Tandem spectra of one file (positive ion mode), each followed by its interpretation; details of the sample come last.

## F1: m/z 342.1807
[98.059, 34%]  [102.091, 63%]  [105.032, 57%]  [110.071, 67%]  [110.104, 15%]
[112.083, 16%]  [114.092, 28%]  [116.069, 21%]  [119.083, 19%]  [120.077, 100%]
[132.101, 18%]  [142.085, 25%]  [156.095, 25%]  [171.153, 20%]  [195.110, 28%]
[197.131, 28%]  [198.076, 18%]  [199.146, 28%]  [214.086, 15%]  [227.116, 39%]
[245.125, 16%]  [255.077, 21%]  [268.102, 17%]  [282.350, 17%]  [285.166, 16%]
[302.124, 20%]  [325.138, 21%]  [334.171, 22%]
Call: Low-mass fragments fit 116.069 C5H10NO2+. Ranked ion formulas (unconfirmed): C19H24N3O3+, score 0.34. RT 6.1 min.

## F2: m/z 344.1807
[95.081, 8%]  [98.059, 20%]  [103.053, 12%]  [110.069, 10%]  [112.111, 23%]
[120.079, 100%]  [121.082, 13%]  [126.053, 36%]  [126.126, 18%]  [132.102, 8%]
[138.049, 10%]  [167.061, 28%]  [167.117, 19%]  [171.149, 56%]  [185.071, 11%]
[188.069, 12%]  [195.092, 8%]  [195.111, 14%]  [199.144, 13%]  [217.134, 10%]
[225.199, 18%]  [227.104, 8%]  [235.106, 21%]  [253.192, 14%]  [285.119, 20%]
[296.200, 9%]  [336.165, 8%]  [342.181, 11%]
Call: Low-mass fragments fit 171.149 C9H19N2O+, 126.126 C8H16N+, 112.111 C7H14N+. Ranked ion formulas (unconfirmed): C15H26N3O6+, score 0.19. RT 6.0 min.

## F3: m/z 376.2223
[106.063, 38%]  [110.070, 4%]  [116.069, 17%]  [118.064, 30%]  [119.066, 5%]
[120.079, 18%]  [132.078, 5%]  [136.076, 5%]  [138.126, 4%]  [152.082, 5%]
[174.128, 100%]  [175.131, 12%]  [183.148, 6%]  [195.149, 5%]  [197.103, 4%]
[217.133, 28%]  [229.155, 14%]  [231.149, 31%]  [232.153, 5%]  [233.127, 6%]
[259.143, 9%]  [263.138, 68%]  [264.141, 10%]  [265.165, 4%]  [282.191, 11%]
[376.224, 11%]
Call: Best ion formula, uncertain: C20H30N3O4+. The call may need more than this one scan. RT 6.1 min.

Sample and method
Source: Photorhabdus
Acquired on: impact
Preparation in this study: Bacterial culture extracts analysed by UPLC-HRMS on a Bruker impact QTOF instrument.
Dataset: Xenorhabdus Photorhabdus GoetheUni
Repository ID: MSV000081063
